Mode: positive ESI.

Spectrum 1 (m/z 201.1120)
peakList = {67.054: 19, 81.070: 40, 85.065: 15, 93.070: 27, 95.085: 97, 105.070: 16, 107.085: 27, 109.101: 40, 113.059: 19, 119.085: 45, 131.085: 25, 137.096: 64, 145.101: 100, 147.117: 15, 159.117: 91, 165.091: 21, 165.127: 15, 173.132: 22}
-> C10H17O4+; most likely C10H16O4 as [M+H]+. No structure assigned. Elutes at 3.8 min.
Peaks:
  165.091 C10H13O2+ (2 H2O lost)
  137.096 C9H13O+ (CH2O2 + H2O lost)
  119.085 C9H11+ (CH6O4 lost)
  113.059 C6H9O2+ (C4H8O2 lost)
  109.101 C8H13+ (C2H4O4 lost)
  107.085 C8H11+ (C2H6O4 lost)
  105.070 C8H9+ (C2H8O4 lost)
  95.085 C7H11+
  93.070 C7H9+
  85.065 C5H9O+
  81.070 C6H9+
  67.054 C5H7+

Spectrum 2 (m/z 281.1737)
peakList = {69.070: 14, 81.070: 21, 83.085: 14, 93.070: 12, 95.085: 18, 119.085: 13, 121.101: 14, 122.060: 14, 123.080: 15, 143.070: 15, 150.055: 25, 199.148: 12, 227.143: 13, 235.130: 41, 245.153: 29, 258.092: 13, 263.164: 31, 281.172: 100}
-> Mass differences fit H2O to 263.164, 2 H2O to 245.153, 3 H2O to 227.143. Small ions: 143.070 C7H11O3+, 123.080 C8H11O+, 119.085 C9H11+, 95.085 C7H11+, 93.070 C7H9+, 83.085 C6H11+, 81.070 C6H9+, 69.070 C5H9+. Elutes at 3.8 min.

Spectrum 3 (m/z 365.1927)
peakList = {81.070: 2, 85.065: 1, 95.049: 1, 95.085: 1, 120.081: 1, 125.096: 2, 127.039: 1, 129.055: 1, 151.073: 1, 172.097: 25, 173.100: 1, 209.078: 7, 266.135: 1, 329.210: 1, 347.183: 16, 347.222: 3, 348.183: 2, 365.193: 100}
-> Ion formula C18H30NaO6+; adduct and structure open. This scan alone may not settle the call. Elutes at 3.8 min.

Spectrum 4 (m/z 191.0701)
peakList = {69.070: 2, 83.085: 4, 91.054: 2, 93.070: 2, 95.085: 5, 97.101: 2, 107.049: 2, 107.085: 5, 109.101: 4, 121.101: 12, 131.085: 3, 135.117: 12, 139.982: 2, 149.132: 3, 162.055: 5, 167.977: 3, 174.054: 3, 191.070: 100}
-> Best ion formula, uncertain: C11H11O3+. This scan alone may not settle the call. Elutes at 3.8 min.

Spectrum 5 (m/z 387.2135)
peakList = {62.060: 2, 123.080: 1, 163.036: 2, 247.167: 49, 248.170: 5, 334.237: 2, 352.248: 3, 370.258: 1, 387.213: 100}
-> C21H32NaO5+; most likely C21H32O5 as [M+Na]+. No structure assigned. This scan alone may not settle the call. Elutes at 3.9 min.
Peaks:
  387.213 precursor
  247.167 C14H24NaO2+

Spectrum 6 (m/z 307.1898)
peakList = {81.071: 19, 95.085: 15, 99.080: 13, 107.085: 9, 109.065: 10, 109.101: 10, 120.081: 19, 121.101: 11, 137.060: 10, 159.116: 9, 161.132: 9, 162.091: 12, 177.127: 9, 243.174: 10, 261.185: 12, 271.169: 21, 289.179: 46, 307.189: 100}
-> Mass differences fit H2O to 289.179, 2 H2O to 271.169, CH2O2 to 261.185, CH2O2 + H2O to 243.174. Small ions: 161.132 C12H17+, 159.116 C12H15+, 137.060 C8H9O2+, 120.081 C8H10N+, 109.101 C8H13+, 109.065 C7H9O+, 107.085 C8H11+, 99.080 C6H11O+, 95.085 C7H11+. Elutes at 3.9 min.

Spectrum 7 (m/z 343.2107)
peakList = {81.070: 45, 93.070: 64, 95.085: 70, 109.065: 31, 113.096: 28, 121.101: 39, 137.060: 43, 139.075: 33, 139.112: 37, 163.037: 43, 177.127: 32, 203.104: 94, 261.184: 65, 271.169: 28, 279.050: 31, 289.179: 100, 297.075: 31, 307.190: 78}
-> Best ion formula, uncertain: C18H31O6+. Elutes at 3.9 min.
Peaks:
  307.190 C18H27O4+ (2 H2O lost)
  289.179 C18H25O3+ (3 H2O lost)
  271.169 C18H23O2+ (H8O4 lost)
  261.184 C17H25O2+ (CH6O4 lost)
  177.127 C12H17O+
  139.112 C9H15O+
  139.075 C8H11O2+
  137.060 C8H9O2+
  113.096 C7H13O+
  109.065 C7H9O+
  95.085 C7H11+
  93.070 C7H9+
  81.070 C6H9+

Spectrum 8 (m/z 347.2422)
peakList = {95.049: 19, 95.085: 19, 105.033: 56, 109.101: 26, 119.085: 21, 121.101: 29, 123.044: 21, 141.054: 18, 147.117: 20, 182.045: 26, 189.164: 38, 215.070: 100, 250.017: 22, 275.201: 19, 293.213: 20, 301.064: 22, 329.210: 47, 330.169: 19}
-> C18H35O6+; most likely C18H34O6 as [M+H]+. No structure assigned. This scan alone may not settle the call. Elutes at 3.9 min.
Peaks:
  275.201 C18H27O2+ (H8O4 lost)
  189.164 C14H21+
  147.117 C11H15+
  141.054 C7H9O3+
  123.044 C7H7O2+
  119.085 C9H11+
  109.101 C8H13+
  105.033 C7H5O+
  95.085 C7H11+
  95.049 C6H7O+

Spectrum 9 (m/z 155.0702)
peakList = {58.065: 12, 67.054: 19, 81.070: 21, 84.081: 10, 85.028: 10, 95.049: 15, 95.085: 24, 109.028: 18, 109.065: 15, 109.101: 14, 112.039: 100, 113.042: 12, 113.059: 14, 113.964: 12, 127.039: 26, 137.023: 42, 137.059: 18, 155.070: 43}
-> Mass differences fit H2O to 137.059, C2H4 to 127.039, C2H6O to 109.028, C2H2O3 to 81.070. Small ions: 137.059 C8H9O2+, 127.039 C6H7O3+, 113.059 C6H9O2+, 112.039 C5H6NO2+, 109.065 C7H9O+, 109.028 C6H5O2+, 95.085 C7H11+, 95.049 C6H7O+, 85.028 C4H5O2+, 81.070 C6H9+, 67.054 C5H7+. Elutes at 3.9 min.

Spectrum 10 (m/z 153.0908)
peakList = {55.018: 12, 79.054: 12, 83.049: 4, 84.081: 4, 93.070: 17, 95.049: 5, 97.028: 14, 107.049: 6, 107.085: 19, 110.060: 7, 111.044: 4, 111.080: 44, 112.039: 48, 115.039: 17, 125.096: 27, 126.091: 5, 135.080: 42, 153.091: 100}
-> Ion formula C9H13O2+; adduct and structure open. Elutes at 3.9 min.
Peaks:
  153.091 precursor
  135.080 C9H11O+ (H2O lost)
  125.096 C8H13O+ (CO lost)
  111.080 C7H11O+ (C2H2O lost)
  111.044 C6H7O2+ (C3H6 lost)
  107.085 C8H11+ (CH2O2 lost)
  107.049 C7H7O+ (C2H6O lost)
  97.028 C5H5O2+ (C4H8 lost)
  95.049 C6H7O+ (C3H6O lost)
  93.070 C7H9+ (C2H4O2 lost)
  83.049 C5H7O+ (C4H6O lost)
  79.054 C6H7+ (C3H6O2 lost)
  55.018 C3H3O+ (C6H10O lost)

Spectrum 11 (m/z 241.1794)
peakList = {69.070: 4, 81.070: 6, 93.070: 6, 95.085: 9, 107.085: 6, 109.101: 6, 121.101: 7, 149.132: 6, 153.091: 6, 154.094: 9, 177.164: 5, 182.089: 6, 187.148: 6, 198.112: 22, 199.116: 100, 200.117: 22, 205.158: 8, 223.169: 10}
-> Ion formula C14H25O3+; adduct and structure open. Some main peaks are unassigned, so the spectrum may be mixed. Elutes at 3.9 min.

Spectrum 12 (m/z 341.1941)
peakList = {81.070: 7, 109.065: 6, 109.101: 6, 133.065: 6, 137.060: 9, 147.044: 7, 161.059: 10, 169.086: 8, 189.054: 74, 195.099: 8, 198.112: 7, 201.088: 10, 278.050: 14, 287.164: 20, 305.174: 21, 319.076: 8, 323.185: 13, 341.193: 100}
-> Mass differences fit H2O to 323.185, 2 H2O to 305.174, 3 H2O to 287.164. Small ions: 169.086 C9H13O3+, 137.060 C8H9O2+, 109.101 C8H13+, 109.065 C7H9O+, 81.070 C6H9+. Elutes at 4.0 min.

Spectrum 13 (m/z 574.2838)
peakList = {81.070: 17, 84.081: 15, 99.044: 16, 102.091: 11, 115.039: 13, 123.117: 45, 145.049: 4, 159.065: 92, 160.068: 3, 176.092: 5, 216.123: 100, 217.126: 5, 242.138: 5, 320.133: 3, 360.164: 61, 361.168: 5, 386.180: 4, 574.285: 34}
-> Best ion formula, uncertain: C27H44NO12+. Elutes at 4.0 min.
Peaks:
  574.285 precursor
  360.164 C16H26NO8+
  242.138 C12H20NO4+
  216.123 C10H18NO4+
  176.092 C7H14NO4+
  159.065 C7H11O4+
  145.049 C6H9O4+
  123.117 C9H15+
  115.039 C5H7O3+
  102.091 C5H12NO+
  99.044 C5H7O2+
  84.081 C5H10N+
  81.070 C6H9+

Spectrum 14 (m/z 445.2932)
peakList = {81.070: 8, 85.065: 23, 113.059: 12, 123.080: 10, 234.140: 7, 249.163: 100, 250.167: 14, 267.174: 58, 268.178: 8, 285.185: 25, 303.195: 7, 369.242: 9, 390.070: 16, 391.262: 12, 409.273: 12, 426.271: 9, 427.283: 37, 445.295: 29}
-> C27H41O5+; most likely C27H40O5 as [M+H]+. No structure assigned. Elutes at 4.0 min.
Peaks:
  445.295 precursor
  427.283 C27H39O4+ (H2O lost)
  409.273 C27H37O3+ (2 H2O lost)
  391.262 C27H35O2+ (3 H2O lost)
  369.242 C24H33O3+ (C3H8O2 lost)
  303.195 C19H27O3+
  285.185 C19H25O2+
  267.174 C19H23O+
  123.080 C8H11O+
  113.059 C6H9O2+
  85.065 C5H9O+
  81.070 C6H9+

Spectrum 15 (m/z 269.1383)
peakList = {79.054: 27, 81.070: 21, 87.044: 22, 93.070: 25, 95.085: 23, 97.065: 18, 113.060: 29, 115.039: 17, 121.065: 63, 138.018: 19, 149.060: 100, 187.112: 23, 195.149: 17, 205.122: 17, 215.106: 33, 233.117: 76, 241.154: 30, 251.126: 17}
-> Mass differences fit 2 H2O to 233.117, 3 H2O to 215.106, CH2O2 + H2O to 205.122. Small ions: 121.065 C8H9O+, 115.039 C5H7O3+, 113.060 C6H9O2+, 97.065 C6H9O+, 95.085 C7H11+, 93.070 C7H9+, 87.044 C4H7O2+, 81.070 C6H9+, 79.054 C6H7+. Elutes at 4.0 min.

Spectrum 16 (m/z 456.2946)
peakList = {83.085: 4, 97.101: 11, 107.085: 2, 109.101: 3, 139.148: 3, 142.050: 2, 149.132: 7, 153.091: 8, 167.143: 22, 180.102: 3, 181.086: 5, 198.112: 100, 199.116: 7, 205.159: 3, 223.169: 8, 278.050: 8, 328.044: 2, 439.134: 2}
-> Ion formula C24H42NO7+; adduct and structure open. This scan alone may not settle the call. Elutes at 4.0 min.
Peaks:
  223.169 C14H23O2+
  198.112 C10H16NO3+
  181.086 C10H13O3+
  167.143 C11H19O+
  153.091 C9H13O2+
  149.132 C11H17+
  97.101 C7H13+

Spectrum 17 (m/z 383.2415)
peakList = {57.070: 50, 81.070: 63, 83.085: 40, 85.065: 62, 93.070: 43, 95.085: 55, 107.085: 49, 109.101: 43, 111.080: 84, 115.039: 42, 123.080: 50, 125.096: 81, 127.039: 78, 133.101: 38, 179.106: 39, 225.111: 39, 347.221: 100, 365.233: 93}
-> C21H35O6+; most likely C21H34O6 as [M+H]+. No structure assigned. Elutes at 4.0 min.
Peaks:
  347.221 C21H31O4+ (2 H2O lost)
  225.111 C12H17O4+
  179.106 C11H15O2+
  133.101 C10H13+
  127.039 C6H7O3+
  125.096 C8H13O+
  123.080 C8H11O+
  115.039 C5H7O3+
  111.080 C7H11O+
  109.101 C8H13+
  107.085 C8H11+
  95.085 C7H11+
  93.070 C7H9+
  85.065 C5H9O+
  83.085 C6H11+
  81.070 C6H9+
  57.070 C4H9+

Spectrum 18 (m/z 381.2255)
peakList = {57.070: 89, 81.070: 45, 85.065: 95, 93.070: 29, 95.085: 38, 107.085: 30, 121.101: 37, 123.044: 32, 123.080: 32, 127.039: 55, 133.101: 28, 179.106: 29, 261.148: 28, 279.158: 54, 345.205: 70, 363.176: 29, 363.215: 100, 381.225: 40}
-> C21H33O6+; most likely C21H32O6 as [M+H]+. No structure assigned. This scan alone may not settle the call. Elutes at 4.0 min.
Peaks:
  381.225 precursor
  363.215 C21H31O5+ (H2O lost)
  345.205 C21H29O4+ (2 H2O lost)
  279.158 C16H23O4+
  261.148 C16H21O3+
  179.106 C11H15O2+
  133.101 C10H13+
  127.039 C6H7O3+
  123.080 C8H11O+
  123.044 C7H7O2+
  107.085 C8H11+
  95.085 C7H11+
  93.070 C7H9+
  85.065 C5H9O+
  81.070 C6H9+
  57.070 C4H9+

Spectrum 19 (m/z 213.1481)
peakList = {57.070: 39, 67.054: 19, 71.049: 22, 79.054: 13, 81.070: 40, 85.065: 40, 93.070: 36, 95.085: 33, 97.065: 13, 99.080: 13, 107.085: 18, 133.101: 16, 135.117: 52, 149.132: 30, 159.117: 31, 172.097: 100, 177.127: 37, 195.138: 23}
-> Mass differences fit H2O to 195.138, 2 H2O to 177.127, 3 H2O to 159.117, CH2O2 + H2O to 149.132. Small ions: 149.132 C11H17+, 135.117 C10H15+, 107.085 C8H11+, 99.080 C6H11O+, 97.065 C6H9O+, 95.085 C7H11+, 93.070 C7H9+, 85.065 C5H9O+, 81.070 C6H9+, 79.054 C6H7+, 71.049 C4H7O+, 67.054 C5H7+, 57.070 C4H9+. Elutes at 4.0 min.

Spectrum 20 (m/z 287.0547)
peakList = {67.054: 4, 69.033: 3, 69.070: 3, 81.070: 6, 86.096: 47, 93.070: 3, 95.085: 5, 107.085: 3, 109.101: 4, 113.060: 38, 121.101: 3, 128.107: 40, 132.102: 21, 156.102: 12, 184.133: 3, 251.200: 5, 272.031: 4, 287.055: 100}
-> Small ions: 132.102 C6H14NO2+, 86.096 C5H12N+, 81.070 C6H9+, 69.070 C5H9+, 69.033 C4H5O+, 67.054 C5H7+. Elutes at 4.1 min.

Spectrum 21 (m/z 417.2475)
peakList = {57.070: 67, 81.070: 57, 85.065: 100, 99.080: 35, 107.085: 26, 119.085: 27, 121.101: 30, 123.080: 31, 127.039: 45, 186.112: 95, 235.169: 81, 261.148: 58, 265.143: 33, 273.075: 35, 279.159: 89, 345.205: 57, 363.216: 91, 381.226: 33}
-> Best ion formula, uncertain: C21H37O8+. Elutes at 4.1 min.
Peaks:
  381.226 C21H33O6+ (2 H2O lost)
  363.216 C21H31O5+ (3 H2O lost)
  345.205 C21H29O4+ (H8O4 lost)
  235.169 C15H23O2+
  127.039 C6H7O3+
  123.080 C8H11O+
  119.085 C9H11+
  107.085 C8H11+
  99.080 C6H11O+
  85.065 C5H9O+
  81.070 C6H9+
  57.070 C4H9+

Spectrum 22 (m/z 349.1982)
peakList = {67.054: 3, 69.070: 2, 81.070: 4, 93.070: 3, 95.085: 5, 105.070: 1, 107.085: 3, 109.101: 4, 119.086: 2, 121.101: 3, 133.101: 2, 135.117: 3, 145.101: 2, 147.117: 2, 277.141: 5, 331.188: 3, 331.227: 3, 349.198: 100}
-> Mass differences fit H2O to 331.188. Small ions: 147.117 C11H15+, 145.101 C11H13+, 135.117 C10H15+, 133.101 C10H13+, 119.086 C9H11+, 109.101 C8H13+, 107.085 C8H11+, 105.070 C8H9+, 95.085 C7H11+, 93.070 C7H9+, 81.070 C6H9+, 69.070 C5H9+, 67.054 C5H7+. Elutes at 4.1 min.

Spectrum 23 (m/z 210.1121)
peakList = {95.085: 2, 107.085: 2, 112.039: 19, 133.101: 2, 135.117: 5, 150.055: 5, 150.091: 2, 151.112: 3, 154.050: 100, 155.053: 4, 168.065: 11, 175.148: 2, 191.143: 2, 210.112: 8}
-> C11H16NO3+; most likely C11H15NO3 as [M+H]+. No structure assigned. Elutes at 4.1 min.
Peaks:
  210.112 precursor
  168.065 C8H10NO3+ (C3H6 lost)
  154.050 C7H8NO3+ (C4H8 lost)
  150.055 C8H8NO2+ (C3H8O lost)
  135.117 C10H15+ (CHNO3 lost)
  112.039 C5H6NO2+ (C6H10O lost)

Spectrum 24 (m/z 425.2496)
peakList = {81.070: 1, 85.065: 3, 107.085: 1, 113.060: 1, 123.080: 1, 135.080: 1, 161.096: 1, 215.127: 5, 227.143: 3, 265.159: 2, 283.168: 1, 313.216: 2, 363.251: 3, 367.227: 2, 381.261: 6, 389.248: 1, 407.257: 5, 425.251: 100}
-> Best ion formula, uncertain: C21H38NaO7+. This ion alone may not settle the call. Elutes at 4.1 min.
Peaks:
  425.251 precursor
  381.261 C20H38NaO5+ (CO2 lost)
  363.251 C20H36NaO4+ (CH2O3 lost)
  283.168 C19H23O2+
  227.143 C16H19O+
  215.127 C11H19O4+
  161.096 C11H13O+
  135.080 C9H11O+
  123.080 C8H11O+
  113.060 C6H9O2+
  107.085 C8H11+
  85.065 C5H9O+
  81.070 C6H9+

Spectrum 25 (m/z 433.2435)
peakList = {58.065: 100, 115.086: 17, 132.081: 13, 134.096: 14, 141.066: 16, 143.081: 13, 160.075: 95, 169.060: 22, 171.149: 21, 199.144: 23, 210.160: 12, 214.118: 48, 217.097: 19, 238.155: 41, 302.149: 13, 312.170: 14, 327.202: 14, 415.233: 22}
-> Tentatively CC(C)CC1NC(=O)C(C)N(C)C(=O)CNC(=O)C(C(O)c2ccccc2)N(C)C1=O or a related isomer (C22H32N4O5, [M+H]+). Elutes at 4.1 min.
Possible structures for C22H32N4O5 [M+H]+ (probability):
  CC(C)CC1NC(=O)C(C)N(C)C(=O)CNC(=O)C(C(O)c2ccccc2)N(C)C1=O (0.66)
  something else (0.34)
Peaks:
  415.233 C22H31N4O4+ (H2O lost)
  327.202 C15H27N4O4+
  312.170 C18H22N3O2+
  302.149 C16H20N3O3+
  238.155 C12H20N3O2+
  217.097 C12H13N2O2+
  214.118 C9H16N3O3+
  210.160 C11H20N3O+
  199.144 C10H19N2O2+
  171.149 C9H19N2O+
  169.060 C7H9N2O3+
  160.075 C10H10NO+
  143.081 C6H11N2O2+
  141.066 C6H9N2O2+
  134.096 C9H12N+
  132.081 C9H10N+
  115.086 C5H11N2O+
  58.065 C3H8N+

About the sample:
Organism or sample type: Alternaria
Mass spectrometer: Q Exactive
Method: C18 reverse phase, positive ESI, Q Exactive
Time: 3 weeks
Material: fungal culture extract
Extract: ethyl acetate
Study: Chemical and Genetic Fungal Diversity
